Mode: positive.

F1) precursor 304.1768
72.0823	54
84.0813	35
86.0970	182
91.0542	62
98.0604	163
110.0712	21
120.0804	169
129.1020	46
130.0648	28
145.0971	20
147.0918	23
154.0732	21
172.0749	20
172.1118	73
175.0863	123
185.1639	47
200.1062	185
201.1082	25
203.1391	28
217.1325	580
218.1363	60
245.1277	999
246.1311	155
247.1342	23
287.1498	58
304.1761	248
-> Likely N=C(N)NCCCC1NC(=O)C(Cc2ccccc2)NC1=O or a close isomer (C15H21N5O2, [M+H]+). (p = 0.74). Elutes at 3.2 min.
Fragment ions: m/z 86.0970 C5H12N+ | m/z 91.0542 C7H7+ | m/z 98.0604 C5H8NO+ | m/z 129.1020 C6H13N2O+ | m/z 172.1118 C12H14N+ | m/z 175.0863 C10H11N2O+ | m/z 200.1062 C13H14NO+ | m/z 217.1325 C13H17N2O+ loss of C2H5N3O | m/z 245.1277 C14H17N2O2+ loss of CH5N3 | m/z 287.1498 C15H19N4O2+ loss of NH3 | m/z 304.1761 C15H22N5O2+ precursor
Chance of each structure for C15H21N5O2 [M+H]+: N=C(N)NCCCC1NC(=O)C(Cc2ccccc2)NC1=O 0.74 | none of these 0.26

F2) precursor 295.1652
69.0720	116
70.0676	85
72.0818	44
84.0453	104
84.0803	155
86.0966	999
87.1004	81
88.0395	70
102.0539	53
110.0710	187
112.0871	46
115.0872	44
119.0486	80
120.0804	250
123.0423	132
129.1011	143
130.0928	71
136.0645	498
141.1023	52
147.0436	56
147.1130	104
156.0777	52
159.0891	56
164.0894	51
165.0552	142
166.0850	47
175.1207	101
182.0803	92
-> Tentatively H-Leu-Tyr-OH, CC(C)CC(N)C(=O)NC(Cc1ccc(O)cc1)C(=O)O or a related isomer (C15H22N2O4, [M+H]+). Likely class: Carboxylic acids and derivatives. (p = 0.67). Elutes at 3.3 min.
Fragment ions: m/z 84.0803 C5H10N+ | m/z 86.0966 C5H12N+ | m/z 88.0395 C3H6NO2+ | m/z 102.0539 C4H8NO2+ | m/z 115.0872 C5H11N2O+ | m/z 119.0486 C8H7O+ | m/z 129.1011 C6H13N2O+ | m/z 141.1023 C7H13N2O+ | m/z 147.0436 C9H7O2+ | m/z 147.1130 C6H15N2O2+ | m/z 166.0850 C9H12NO2+ | m/z 182.0803 C9H12NO3+

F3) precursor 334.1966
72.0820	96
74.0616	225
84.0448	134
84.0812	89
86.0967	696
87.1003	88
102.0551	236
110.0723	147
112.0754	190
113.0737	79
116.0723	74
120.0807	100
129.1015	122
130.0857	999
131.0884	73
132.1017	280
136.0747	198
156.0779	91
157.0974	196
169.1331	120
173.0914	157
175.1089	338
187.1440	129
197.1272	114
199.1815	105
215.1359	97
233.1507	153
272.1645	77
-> Small ions: 173.0914 C7H13N2O3+, 102.0551 C4H8NO2+, 86.0967 C5H12N+, 84.0812 C5H10N+, 84.0448 C4H6NO+. Candidate ion formulas, none certain: C14H28N3O6+ (score 0.23, explains 88%). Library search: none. Elutes at 3.3 min.

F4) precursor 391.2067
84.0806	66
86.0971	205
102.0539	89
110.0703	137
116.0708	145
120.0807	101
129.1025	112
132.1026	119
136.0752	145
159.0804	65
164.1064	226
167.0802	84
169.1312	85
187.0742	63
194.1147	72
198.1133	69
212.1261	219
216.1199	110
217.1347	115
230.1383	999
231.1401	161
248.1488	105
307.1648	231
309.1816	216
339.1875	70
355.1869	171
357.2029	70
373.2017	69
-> Likely formula C17H30N2O8 ([M+H]+, ion C17H31N2O8+). This scan alone may not settle the call. (p = 0.75). Elutes at 3.3 min.
Fragment ions: m/z 84.0806 C5H10N+ | m/z 86.0971 C5H12N+ | m/z 102.0539 C4H8NO2+ | m/z 116.0708 C5H10NO2+ | m/z 129.1025 C6H13N2O+ | m/z 136.0752 C8H10NO+ | m/z 159.0804 C11H11O+ | m/z 164.1064 C10H14NO+ | m/z 167.0802 C8H11N2O2+ | m/z 187.0742 C12H11O2+ | m/z 212.1261 C11H18NO3+ | m/z 230.1383 C11H20NO4+ | m/z 248.1488 C11H22NO5+ | m/z 307.1648 C16H23N2O4+ loss of CH8O4 | m/z 309.1816 C16H25N2O4+ loss of CH6O4 | m/z 355.1869 C17H27N2O6+ loss of 2 H2O
Chance of each structure for C17H30N2O8 [M+H]+: CC(C)CC(NCC(=O)C(O)C(O)C(O)CO)C(=O)N1CCCC1C(=O)O (in silico) 0.13 | none of these 0.87

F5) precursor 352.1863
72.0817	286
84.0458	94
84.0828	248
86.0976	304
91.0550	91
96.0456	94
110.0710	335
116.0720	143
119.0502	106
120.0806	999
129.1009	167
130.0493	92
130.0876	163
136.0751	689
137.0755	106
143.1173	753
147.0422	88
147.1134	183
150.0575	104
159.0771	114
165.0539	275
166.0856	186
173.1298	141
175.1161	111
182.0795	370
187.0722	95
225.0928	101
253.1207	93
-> Best ion formula, uncertain: C17H26N3O5+. (p = 0.69). Elutes at 3.3 min.
Fragment ions: m/z 110.0710 C5H8N3+ | m/z 129.1009 C6H13N2O+ | m/z 130.0493 C5H8NO3+ | m/z 136.0751 C8H10NO+ | m/z 143.1173 C7H15N2O+ | m/z 165.0539 C9H9O3+ | m/z 166.0856 C9H12NO2+ | m/z 182.0795 C9H12NO3+
Chance of each structure for C17H25N3O5 [M+H]+: Gly-Leu-Tyr, CC(C)CC(NC(=O)CN)C(=O)NC(Cc1ccc(O)cc1)C(=O)O 0.15 | Val-Ala-Tyr, CC(NC(=O)C(N)C(C)C)C(=O)NC(Cc1ccc(O)cc1)C(=O)O 0.04 | none of these 0.81

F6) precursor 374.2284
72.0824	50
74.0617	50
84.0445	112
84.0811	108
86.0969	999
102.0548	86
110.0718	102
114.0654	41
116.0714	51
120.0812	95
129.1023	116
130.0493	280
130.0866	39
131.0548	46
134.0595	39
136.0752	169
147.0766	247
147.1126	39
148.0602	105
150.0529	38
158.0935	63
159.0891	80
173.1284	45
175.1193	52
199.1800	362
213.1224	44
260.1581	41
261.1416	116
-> Tentatively Leu-Ile-Glu, CCC(C)C(NC(=O)C(N)CC(C)C)C(=O)NC(CCC(=O)O)C(=O)O or a related isomer (C17H31N3O6, [M+H]+). (p = 0.51). Elutes at 3.4 min.
Fragment ions: m/z 84.0445 C4H6NO+ | m/z 84.0811 C5H10N+ | m/z 86.0969 C5H12N+ | m/z 102.0548 C4H8NO2+ | m/z 110.0718 C5H8N3+ | m/z 114.0654 C4H8N3O+ | m/z 129.1023 C6H13N2O+ | m/z 130.0493 C5H8NO3+ | m/z 136.0752 C8H10NO+ | m/z 147.0766 C5H11N2O3+ | m/z 148.0602 C5H10NO4+ | m/z 173.1284 C8H17N2O2+ | m/z 199.1800 C11H23N2O+ | m/z 213.1224 C10H17N2O3+ | m/z 260.1581 C11H22N3O4+

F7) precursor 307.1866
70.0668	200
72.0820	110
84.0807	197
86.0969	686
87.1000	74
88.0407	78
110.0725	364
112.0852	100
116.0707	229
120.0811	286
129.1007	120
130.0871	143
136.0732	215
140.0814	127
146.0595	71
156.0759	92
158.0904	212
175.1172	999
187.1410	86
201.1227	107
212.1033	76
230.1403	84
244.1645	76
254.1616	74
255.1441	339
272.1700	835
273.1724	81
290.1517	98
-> Small ions: 156.0759 C6H10N3O2+, 116.0707 C5H10NO2+, 86.0969 C5H12N+, 84.0807 C5H10N+. Formula: undetermined. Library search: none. Elutes at 3.4 min.

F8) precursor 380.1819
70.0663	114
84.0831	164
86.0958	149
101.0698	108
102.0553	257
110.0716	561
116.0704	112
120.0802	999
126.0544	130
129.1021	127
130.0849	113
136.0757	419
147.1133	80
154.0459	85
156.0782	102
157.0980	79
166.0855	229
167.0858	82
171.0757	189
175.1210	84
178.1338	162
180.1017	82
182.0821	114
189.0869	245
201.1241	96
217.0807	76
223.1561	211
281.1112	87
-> Likely formula C18H25N3O6 ([M+H]+, ion C18H26N3O6+). (p = 0.79). Elutes at 3.4 min.
Fragment ions: m/z 86.0958 C5H12N+ | m/z 101.0698 C4H9N2O+ | m/z 102.0553 C4H8NO2+ | m/z 110.0716 C5H8N3+ | m/z 116.0704 C5H10NO2+ | m/z 126.0544 C6H8NO2+ | m/z 129.1021 C6H13N2O+ | m/z 130.0849 C6H12NO2+ | m/z 136.0757 C8H10NO+ | m/z 147.1133 C6H15N2O2+ | m/z 166.0855 C9H12NO2+ | m/z 171.0757 C7H11N2O3+ | m/z 178.1338 C10H16N3+ | m/z 180.1017 C10H14NO2+ | m/z 182.0821 C12H10N2+• | m/z 189.0869 C7H13N2O4+ | m/z 217.0807 C8H13N2O5+ | m/z 223.1561 C13H21NO2+• | m/z 281.1112 C13H17N2O5+ loss of C5H9NO
Chance of each structure for C18H25N3O6 [M+H]+: Val-Phe-Asp, CC(C)C(N)C(=O)NC(Cc1ccccc1)C(=O)NC(CC(=O)O)C(=O)O 0.20 | none of these 0.80

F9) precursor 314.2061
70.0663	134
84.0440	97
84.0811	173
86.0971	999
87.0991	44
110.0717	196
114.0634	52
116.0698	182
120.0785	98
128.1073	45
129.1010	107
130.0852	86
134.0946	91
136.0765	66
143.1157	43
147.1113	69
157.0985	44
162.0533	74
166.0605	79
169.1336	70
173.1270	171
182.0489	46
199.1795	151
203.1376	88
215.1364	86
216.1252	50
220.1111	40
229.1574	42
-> Best ion formula, uncertain: C15H28N3O4+. Another ion of the same compound would help confirm this. (p = 0.71). Elutes at 3.4 min.
Fragment ions: m/z 84.0440 C4H6NO+ | m/z 84.0811 C5H10N+ | m/z 86.0971 C5H12N+ | m/z 110.0717 C5H8N3+ | m/z 116.0698 C5H10NO2+ | m/z 128.1073 C7H14NO+ | m/z 129.1010 C6H13N2O+ | m/z 130.0852 C6H12NO2+ | m/z 147.1113 C6H15N2O2+ | m/z 166.0605 C7H8N3O2+ | m/z 169.1336 C9H17N2O+ | m/z 173.1270 C8H17N2O2+ | m/z 199.1795 C11H23N2O+ | m/z 203.1376 C9H19N2O3+

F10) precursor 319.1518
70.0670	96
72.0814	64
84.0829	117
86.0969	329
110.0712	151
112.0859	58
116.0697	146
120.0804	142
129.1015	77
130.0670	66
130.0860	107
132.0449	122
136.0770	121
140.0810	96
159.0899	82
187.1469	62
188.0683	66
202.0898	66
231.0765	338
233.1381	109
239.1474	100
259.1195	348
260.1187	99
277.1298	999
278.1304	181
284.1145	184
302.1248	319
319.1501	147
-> Best ion formula, uncertain: C14H19N6O3+. This scan alone may not settle the call. (p = 0.66). Elutes at 3.5 min.
Fragment ions: m/z 72.0814 C4H10N+ | m/z 86.0969 C5H12N+ | m/z 110.0712 C5H8N3+ | m/z 112.0859 C5H10N3+ | m/z 116.0697 C5H10NO2+ | m/z 129.1015 C6H13N2O+ | m/z 130.0860 C6H12NO2+ | m/z 132.0449 C8H6NO+ | m/z 140.0810 C6H10N3O+ | m/z 231.0765 C12H11N2O3+ loss of C2H8N4 | m/z 233.1381 C12H17N4O+ loss of C2H2N2O2 | m/z 259.1195 C13H15N4O2+ loss of CH4N2O | m/z 277.1298 C13H17N4O3+ loss of CH2N2 | m/z 284.1145 C14H14N5O2+ loss of H2O + NH3 | m/z 302.1248 C14H16N5O3+ loss of NH3 | m/z 319.1501 C14H19N6O3+ precursor

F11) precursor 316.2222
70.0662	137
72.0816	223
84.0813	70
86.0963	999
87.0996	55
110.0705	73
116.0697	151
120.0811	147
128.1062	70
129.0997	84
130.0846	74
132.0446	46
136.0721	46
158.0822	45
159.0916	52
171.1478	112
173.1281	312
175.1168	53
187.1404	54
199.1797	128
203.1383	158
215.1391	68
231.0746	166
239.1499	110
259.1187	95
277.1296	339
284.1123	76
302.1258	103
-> Best ion formula, uncertain: C15H30N3O4+. (p = 0.69). Elutes at 3.5 min.
Fragment ions: m/z 72.0816 C4H10N+ | m/z 84.0813 C5H10N+ | m/z 86.0963 C5H12N+ | m/z 110.0705 C5H8N3+ | m/z 116.0697 C5H10NO2+ | m/z 128.1062 C7H14NO+ | m/z 132.0446 C8H6NO+ | m/z 136.0721 C3H10N3O3+ | m/z 159.0916 C10H11N2+ | m/z 171.1478 C9H19N2O+ | m/z 173.1281 C8H17N2O2+ | m/z 199.1797 C11H23N2O+ | m/z 203.1383 C9H19N2O3+ | m/z 215.1391 C10H19N2O3+ | m/z 239.1499 C13H21NO3+•

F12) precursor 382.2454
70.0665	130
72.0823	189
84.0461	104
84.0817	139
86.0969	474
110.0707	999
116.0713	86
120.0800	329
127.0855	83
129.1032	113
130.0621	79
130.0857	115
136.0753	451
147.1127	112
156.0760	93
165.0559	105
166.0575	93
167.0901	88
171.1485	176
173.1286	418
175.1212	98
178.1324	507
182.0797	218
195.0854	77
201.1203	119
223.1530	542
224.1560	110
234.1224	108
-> Tentatively CCC(C)C(NC(=O)C(Cc1cnc[nH]1)NC(=O)C(N)CC(C)C)C(=O)O or a related isomer (C18H31N5O4, [M+H]+). (p = 0.51). Elutes at 3.5 min.
Fragment ions: m/z 86.0969 C5H12N+ | m/z 110.0707 C5H8N3+ | m/z 127.0855 C6H11N2O+ | m/z 130.0857 C6H12NO2+ | m/z 136.0753 C8H10NO+ | m/z 147.1127 C6H15N2O2+ | m/z 156.0760 C6H10N3O2+ | m/z 165.0559 C12H7N+• | m/z 171.1485 C9H19N2O+ | m/z 173.1286 C8H17N2O2+ | m/z 178.1324 C10H16N3+ | m/z 182.0797 C9H12NO3+ | m/z 234.1224 C12H16N3O2+

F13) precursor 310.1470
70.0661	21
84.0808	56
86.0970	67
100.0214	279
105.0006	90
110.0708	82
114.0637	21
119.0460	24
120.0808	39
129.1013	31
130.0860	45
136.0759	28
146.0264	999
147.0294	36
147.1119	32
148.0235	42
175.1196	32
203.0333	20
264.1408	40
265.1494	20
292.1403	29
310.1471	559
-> Best ion formula, uncertain: C16H24NO3S+. This scan alone may not settle the call. (p = 0.68). Elutes at 3.5 min.
Fragment ions: m/z 84.0808 C5H10N+ | m/z 86.0970 C5H12N+ | m/z 100.0214 C4H6NS+ | m/z 105.0006 C3H5O2S+ | m/z 130.0860 C6H12NO2+ | m/z 146.0264 C5H8NO2S+ | m/z 264.1408 C15H22NOS+ loss of CH2O2 | m/z 310.1471 C16H24NO3S+ precursor
Chance of each structure for C16H23NO3S [M+H]+: CCC(C)(C)c1ccc(OCC2NC(C(=O)O)CS2)cc1 0.21 | Cc1ccc(C(C)(C)C)c(OCC2NC(C(=O)O)CS2)c1 0.04 | none of these 0.75

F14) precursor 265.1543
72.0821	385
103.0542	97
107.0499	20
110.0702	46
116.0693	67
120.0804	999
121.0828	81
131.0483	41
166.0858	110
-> Likely formula C14H20N2O3 ([M+H]+, ion C14H21N2O3+). Likely class: Carboxylic acids and derivatives. (p = 0.99). Elutes at 3.5 min.
Fragment ions: m/z 103.0542 C8H7+ | m/z 116.0693 C5H10NO2+ | m/z 131.0483 C9H7O+ | m/z 166.0858 C9H12NO2+ loss of C5H9NO
Chance of each structure for C14H20N2O3 [M+H]+: Valylphenylalanine, CC(C)C(N)C(=O)NC(Cc1ccccc1)C(=O)O 0.10 | none of these 0.90

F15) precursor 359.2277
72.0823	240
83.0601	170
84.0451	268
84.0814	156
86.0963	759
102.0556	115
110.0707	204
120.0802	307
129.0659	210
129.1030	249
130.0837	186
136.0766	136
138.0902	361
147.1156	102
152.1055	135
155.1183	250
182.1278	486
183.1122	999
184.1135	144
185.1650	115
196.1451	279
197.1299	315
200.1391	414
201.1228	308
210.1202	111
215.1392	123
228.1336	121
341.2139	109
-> Tentatively Gln-Val-Leu, CC(C)CC(NC(=O)C(NC(=O)C(N)CCC(N)=O)C(C)C)C(=O)O or a related isomer (C16H30N4O5, [M+H]+). (p = 0.51). Elutes at 3.5 min.
Fragment ions: m/z 83.0601 C4H7N2+ | m/z 84.0451 C4H6NO+ | m/z 84.0814 C5H10N+ | m/z 86.0963 C5H12N+ | m/z 102.0556 C4H8NO2+ | m/z 110.0707 C5H8N3+ | m/z 129.0659 C5H9N2O2+ | m/z 138.0902 C8H12NO+ | m/z 147.1156 C11H15+ | m/z 155.1183 C8H15N2O+ | m/z 182.1278 C9H16N3O+ | m/z 183.1122 C9H15N2O2+ | m/z 185.1650 C10H21N2O+ | m/z 200.1391 C9H18N3O2+ | m/z 201.1228 C9H17N2O3+ | m/z 215.1392 C10H19N2O3+ | m/z 228.1336 C10H18N3O3+
Chance of each structure for C16H30N4O5 [M+H]+: Gln-Val-Leu, CC(C)CC(NC(=O)C(NC(=O)C(N)CCC(N)=O)C(C)C)C(=O)O 0.28 | Gln-Val-Ile, CCC(C)C(NC(=O)C(NC(=O)C(N)CCC(N)=O)C(C)C)C(=O)O 0.08 | none of these 0.64

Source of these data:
Species: Mus musculus
Instrument: maXis
Preparation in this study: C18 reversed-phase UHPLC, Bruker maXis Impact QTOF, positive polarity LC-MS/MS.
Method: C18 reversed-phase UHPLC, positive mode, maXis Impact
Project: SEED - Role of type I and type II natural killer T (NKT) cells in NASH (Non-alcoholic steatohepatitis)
